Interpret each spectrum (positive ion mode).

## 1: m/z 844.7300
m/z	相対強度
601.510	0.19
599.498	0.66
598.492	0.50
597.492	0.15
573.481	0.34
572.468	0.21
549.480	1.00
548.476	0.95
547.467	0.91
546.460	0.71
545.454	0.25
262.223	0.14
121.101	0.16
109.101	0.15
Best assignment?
Composition C53H96NO6+; not identified further. The selected precursor is its M+2 isotope peak. Elutes at 1582 s.

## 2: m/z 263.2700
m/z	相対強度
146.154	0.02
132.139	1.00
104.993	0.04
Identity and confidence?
Tentative composition C14H35N2O2+. Confidence 0.74. Elutes at 1536 s.
Peaks: 132.139 C7H18NO+

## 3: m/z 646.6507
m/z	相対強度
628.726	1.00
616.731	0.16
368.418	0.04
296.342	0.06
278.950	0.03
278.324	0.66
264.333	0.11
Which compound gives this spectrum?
Composition C43H84NO2+; not identified further. This scan alone may not settle the call. Much of the strong signal is not assigned to this ion. Elutes at 1532 s.

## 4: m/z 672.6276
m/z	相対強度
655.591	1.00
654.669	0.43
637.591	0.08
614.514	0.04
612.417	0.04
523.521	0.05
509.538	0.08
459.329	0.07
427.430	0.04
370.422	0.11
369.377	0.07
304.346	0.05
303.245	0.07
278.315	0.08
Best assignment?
Composition C42H83NNaO3+; not identified further. Another ion of the same compound would help confirm this. Elutes at 1530 s.

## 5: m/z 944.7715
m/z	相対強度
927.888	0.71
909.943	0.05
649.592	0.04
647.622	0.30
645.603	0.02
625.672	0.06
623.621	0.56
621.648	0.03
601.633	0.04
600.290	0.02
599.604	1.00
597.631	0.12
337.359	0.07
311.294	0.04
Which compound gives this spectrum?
Tentative composition C61H102NO6+. This scan alone may not settle the call. Confidence 0.84. Elutes at 1590 s.
Peaks: 599.604 C41H77NO+•

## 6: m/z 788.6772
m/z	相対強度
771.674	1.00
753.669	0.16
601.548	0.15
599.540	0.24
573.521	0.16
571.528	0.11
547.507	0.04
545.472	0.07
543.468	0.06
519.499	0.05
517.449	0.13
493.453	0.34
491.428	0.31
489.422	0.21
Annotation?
Tentative composition C49H90NO6+. Elutes at 1538 s.

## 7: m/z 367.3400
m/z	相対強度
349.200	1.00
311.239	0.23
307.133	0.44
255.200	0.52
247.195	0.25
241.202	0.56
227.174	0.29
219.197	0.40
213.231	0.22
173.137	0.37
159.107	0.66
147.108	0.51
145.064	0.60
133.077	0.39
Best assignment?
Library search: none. No confident formula. Small ions: 133.077 C8H9N2+. Elutes at 1544 s.

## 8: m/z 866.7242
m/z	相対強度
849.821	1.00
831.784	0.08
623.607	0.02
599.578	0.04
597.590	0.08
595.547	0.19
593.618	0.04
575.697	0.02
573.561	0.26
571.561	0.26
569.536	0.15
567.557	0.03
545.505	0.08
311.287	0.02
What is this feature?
Tentative composition C55H96NO6+. Much of the strong signal is not assigned to this ion. Elutes at 1560 s.

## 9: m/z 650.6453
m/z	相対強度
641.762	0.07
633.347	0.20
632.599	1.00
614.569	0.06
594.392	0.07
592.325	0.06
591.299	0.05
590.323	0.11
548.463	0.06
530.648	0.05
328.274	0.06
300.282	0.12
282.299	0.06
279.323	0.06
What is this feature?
Composition C42H84NO3+; not identified further. This scan alone may not settle the call. Elutes at 1529 s.

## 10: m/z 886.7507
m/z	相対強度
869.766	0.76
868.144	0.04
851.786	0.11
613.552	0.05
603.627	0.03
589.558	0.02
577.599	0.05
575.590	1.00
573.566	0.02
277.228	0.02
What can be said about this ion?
Tentative composition C55H100NO7+. This scan alone may not settle the call. Elutes at 1580 s.

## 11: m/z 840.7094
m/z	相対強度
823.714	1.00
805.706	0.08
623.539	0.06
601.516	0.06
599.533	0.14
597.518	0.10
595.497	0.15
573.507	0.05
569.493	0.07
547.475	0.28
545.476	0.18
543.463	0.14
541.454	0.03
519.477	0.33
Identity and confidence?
Tentative composition C53H94NO6+. Elutes at 1558 s.

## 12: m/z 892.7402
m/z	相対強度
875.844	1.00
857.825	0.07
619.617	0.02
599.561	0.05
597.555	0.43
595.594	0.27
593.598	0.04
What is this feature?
Composition C57H98NO6+; not identified further. This scan alone may not settle the call. Much of the strong signal is not assigned to this ion. Elutes at 1560 s.

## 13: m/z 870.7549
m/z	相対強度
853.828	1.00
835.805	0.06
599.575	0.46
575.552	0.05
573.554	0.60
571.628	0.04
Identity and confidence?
Composition C55H100NO6+; not identified further. This scan alone may not settle the call. Elutes at 1605 s.

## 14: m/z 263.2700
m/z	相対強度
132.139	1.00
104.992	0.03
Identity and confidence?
Tentative composition C14H35N2O2+. Confidence 0.74. Elutes at 1577 s.
Peaks: 132.139 C7H18NO+

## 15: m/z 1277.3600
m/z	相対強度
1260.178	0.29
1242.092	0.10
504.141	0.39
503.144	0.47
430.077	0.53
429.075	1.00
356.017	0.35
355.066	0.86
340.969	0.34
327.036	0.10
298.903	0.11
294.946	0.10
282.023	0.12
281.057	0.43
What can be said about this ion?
Likely siloxane background ion. This scan alone may not settle the call. Confidence 0.93. Elutes at 1574 s.

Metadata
Mass spectrometer: LTQ Velos ETD
Run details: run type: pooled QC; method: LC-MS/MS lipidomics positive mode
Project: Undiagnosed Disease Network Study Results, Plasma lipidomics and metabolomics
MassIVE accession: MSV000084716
